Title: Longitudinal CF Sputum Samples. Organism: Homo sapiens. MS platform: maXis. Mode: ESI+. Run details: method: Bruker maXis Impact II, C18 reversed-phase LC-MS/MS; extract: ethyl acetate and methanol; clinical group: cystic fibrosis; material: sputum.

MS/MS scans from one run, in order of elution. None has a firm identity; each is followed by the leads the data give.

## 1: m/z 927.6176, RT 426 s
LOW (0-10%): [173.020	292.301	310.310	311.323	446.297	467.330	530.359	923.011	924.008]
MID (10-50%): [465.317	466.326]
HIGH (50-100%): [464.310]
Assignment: Ion formula probably C46H93N2O12P2+. This ion alone may not settle the call.
Fragment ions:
- 466.326: C27H46O6+•
- 464.310: C27H44O6+•
- 310.310: C20H40NO+

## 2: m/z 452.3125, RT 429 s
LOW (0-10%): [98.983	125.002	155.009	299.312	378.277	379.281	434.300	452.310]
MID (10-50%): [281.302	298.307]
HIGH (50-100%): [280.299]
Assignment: Ion formula probably C22H47NO6P+. This scan alone may not settle the call.
Fragment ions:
- 452.310: C22H47NO6P+ precursor
- 280.299: C19H38N+

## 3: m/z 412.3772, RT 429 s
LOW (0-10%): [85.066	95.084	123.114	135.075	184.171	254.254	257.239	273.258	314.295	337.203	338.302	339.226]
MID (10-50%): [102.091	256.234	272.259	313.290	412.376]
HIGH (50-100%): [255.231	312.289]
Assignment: Ion formula probably C25H50NO3+. This scan alone may not settle the call.
Fragment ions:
- 412.376: C25H50NO3+ precursor
- 312.289: C19H38NO2+
- 255.231: C16H31O2+
- 102.091: C5H12NO+
- 95.084: C7H11+

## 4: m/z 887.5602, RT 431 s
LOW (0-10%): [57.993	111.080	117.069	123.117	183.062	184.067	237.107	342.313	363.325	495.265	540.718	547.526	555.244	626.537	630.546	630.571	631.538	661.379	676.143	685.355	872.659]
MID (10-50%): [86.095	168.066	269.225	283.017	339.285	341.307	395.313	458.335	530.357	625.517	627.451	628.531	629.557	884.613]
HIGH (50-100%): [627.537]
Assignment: Low-mass fragments fit 123.117 C9H15+, 111.080 C7H11O+.

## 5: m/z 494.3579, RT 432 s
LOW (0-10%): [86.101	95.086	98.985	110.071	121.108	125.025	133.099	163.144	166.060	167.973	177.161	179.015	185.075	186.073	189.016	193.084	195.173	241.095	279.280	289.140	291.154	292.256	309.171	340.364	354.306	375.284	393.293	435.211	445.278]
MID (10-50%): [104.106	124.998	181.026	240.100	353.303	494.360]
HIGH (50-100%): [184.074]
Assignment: A weak lead: LPC O-17:1, C25H52NO6P, [M+H]+. This scan alone may not settle the call.
Fragment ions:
- 494.360: C25H53NO6P+ precursor
- 353.303: C22H41O3+
- 240.100: C8H19NO5P+
- 184.074: C5H15NO4P+
- 181.026: C5H10O5P+
- 104.106: C5H14NO+

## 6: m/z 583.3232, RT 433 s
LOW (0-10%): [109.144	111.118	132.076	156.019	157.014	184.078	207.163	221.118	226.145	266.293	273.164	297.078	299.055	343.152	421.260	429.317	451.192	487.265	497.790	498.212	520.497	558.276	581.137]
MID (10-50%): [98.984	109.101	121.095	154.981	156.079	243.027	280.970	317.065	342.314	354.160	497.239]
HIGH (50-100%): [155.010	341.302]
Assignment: Ion formula probably C27H52O11P+. This scan alone may not settle the call.
Fragment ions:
- 487.265: C21H44O10P+ loss of C6H8O
- 243.027: C13H7O5+
- 155.010: C3H8O5P+
- 154.981: C2H3O8+
- 109.101: C8H13+
- 98.984: H4O4P+

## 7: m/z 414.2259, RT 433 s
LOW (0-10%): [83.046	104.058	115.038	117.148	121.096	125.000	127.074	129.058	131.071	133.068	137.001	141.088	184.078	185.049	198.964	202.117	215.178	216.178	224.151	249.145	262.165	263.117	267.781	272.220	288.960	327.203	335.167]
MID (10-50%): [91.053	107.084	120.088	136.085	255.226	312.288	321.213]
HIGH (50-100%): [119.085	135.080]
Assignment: Ion formula probably C24H32NO5+.
Fragment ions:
- 262.165: C12H24NO5+
- 215.178: C16H23+
- 135.080: C9H11O+
- 127.074: C7H11O2+
- 119.085: C9H11+
- 115.038: C5H7O3+
- 91.053: C7H7+

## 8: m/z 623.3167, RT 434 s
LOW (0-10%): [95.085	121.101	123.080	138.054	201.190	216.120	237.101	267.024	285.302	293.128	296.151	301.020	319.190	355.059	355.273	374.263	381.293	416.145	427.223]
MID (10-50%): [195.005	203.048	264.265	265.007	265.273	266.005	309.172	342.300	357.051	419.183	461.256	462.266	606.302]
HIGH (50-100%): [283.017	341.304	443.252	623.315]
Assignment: Composition C27H53NaO12P+; not identified further. This scan alone may not settle the call.

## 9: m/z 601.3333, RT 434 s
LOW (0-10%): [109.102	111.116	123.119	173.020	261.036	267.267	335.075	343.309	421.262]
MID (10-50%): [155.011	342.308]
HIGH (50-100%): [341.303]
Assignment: A weak lead: LPI 18:0, C27H53O12P, [M+H]+.
Fragment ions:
- 341.303: C21H41O3+
- 261.036: C6H14O9P+
- 155.011: C3H8O5P+

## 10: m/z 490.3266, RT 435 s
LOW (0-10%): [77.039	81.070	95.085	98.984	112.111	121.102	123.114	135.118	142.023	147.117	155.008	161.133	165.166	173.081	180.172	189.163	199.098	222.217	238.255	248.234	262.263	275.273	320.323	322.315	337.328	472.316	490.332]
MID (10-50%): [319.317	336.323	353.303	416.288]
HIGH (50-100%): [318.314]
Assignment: A weak lead: LPE O-20:3, C25H48NO6P, [M+H]+. This scan alone may not settle the call.
Fragment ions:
- 490.332: C25H49NO6P+ precursor
- 472.316: C25H47NO5P+ loss of H2O
- 353.303: C22H41O3+
- 318.314: C22H40N+
- 275.273: C20H35+
- 98.984: H4O4P+

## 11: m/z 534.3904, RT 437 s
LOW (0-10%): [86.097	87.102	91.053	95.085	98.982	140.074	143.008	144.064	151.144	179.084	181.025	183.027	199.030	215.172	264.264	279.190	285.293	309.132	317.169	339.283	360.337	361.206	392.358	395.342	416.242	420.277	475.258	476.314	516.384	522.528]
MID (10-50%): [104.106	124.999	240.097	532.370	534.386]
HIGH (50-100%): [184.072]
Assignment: Ion C28H57NO6P+, likely [M+H]+ of C28H56NO6P; structure open.
Fragment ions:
- 534.386: C28H57NO6P+ precursor
- 184.072: C5H15NO4P+
- 181.025: C5H10O5P+
- 124.999: C2H6O4P+
- 104.106: C5H14NO+
- 86.097: C5H12N+

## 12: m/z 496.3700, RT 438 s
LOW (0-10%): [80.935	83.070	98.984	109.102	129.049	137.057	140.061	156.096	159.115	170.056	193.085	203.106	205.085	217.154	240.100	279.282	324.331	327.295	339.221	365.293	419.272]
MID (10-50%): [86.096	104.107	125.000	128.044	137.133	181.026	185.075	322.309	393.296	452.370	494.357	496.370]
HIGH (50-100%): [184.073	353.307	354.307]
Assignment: Low-mass fragments fit 170.056 C6H8N3O3+, 104.107 C5H14NO+, 86.096 C5H12N+. Commonly read as 104.107 (choline), though other structures fit.

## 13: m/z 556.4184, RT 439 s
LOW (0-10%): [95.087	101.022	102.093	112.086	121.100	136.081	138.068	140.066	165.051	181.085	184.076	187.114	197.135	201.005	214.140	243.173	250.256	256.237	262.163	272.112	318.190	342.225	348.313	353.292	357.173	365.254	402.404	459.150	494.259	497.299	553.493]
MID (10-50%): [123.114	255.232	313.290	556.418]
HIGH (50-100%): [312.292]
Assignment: Ion formula probably C31H58NO7+. This scan alone may not settle the call.

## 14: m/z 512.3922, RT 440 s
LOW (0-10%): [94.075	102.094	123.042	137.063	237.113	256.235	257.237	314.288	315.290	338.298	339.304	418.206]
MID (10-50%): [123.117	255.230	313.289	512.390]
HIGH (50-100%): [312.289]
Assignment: Ion formula probably C29H54NO6+. This scan alone may not settle the call.
Fragment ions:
- 512.390: C29H54NO6+ precursor
- 312.289: C19H38NO2+
- 123.117: C9H15+

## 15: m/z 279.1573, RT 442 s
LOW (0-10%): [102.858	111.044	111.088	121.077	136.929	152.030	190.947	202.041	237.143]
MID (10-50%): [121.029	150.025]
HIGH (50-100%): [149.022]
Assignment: Ion C16H23O4+, likely [M+H]+ of C16H22O4; structure open. Likely class: Benzene and substituted derivatives. This scan alone may not settle the call.
Candidates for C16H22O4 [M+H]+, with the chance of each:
- Dibutyl phthalate, CCCCOC(=O)c1ccccc1C(=O)OCCCC 28%
- Diisobutyl phthalate, CC(C)COC(=O)c1ccccc1C(=O)OCC(C)C 11%
- MEHP, CCCCC(CC)COC(=O)c1ccccc1C(=O)O 3%
- other 58%
Fragment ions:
- 149.022: C8H5O3+
- 121.029: C7H5O2+

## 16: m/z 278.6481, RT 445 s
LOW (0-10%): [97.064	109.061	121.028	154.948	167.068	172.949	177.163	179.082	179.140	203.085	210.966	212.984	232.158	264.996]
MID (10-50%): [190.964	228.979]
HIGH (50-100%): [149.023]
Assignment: Likely inorganic or metal-containing ion. This scan alone may not settle the call.
